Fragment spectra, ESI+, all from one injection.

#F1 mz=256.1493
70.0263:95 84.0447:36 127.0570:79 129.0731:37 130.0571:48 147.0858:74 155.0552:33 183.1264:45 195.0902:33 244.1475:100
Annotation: Low-mass fragments fit 84.0447 C4H6NO+. Commonly read as 84.0447 (glutamate or glutamine fragment), though other structures fit. Elutes at 56 s.

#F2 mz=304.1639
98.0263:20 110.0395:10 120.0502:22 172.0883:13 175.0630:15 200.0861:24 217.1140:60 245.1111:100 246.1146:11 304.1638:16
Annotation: Probably not a sample metabolite as such: magnesium adduct ion, MgC14H29O3Cl+. This scan alone may not settle the call. (p = 0.71). Elutes at 57 s.

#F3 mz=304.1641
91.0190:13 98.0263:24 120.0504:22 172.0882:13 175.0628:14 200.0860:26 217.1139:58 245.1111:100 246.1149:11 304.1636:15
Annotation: Probably not a sample metabolite as such: magnesium adduct ion, MgC14H29O3Cl+. This scan alone may not settle the call. (p = 0.84). Elutes at 58 s.

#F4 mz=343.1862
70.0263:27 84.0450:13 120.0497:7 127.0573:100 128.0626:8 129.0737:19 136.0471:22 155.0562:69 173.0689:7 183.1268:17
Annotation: Not annotated. Elutes at 60 s.

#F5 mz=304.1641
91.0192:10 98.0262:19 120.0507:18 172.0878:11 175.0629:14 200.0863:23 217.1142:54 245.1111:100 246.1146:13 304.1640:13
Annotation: Probably not a sample metabolite as such: magnesium adduct ion, MgC14H29O3Cl+. This scan alone may not settle the call. (p = 0.86). Elutes at 60 s.

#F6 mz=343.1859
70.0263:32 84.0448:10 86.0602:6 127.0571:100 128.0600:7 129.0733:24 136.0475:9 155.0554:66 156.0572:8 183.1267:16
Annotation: Low-mass fragments fit 86.0602 C4H8NO+, 84.0448 C4H6NO+. Elutes at 61 s.

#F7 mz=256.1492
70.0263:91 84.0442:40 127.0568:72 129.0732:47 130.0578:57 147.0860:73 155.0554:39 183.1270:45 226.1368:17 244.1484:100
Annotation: Low-mass fragments fit 84.0442 C4H6NO+. Commonly read as 84.0442 (glutamate or glutamine fragment), though other structures fit. Elutes at 62 s.

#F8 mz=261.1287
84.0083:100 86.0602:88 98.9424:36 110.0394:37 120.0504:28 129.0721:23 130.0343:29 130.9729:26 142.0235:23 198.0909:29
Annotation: Low-mass fragments fit 86.0602 C4H8NO+, 84.0083 C3H2NO2+. Elutes at 66 s.

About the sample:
Species named by the depositors: Skin microbe isolates
Instrument: impact HD
Preparation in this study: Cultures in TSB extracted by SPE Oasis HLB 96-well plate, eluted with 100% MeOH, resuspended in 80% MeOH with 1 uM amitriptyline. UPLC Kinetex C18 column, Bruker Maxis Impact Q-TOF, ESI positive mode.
Material: culture extract of skin isolate
Extract: SPE HLB, 100% MeOH elution
Medium: TSB
Setting: human skin isolate
Study: Human Skin Microbiome Isolates
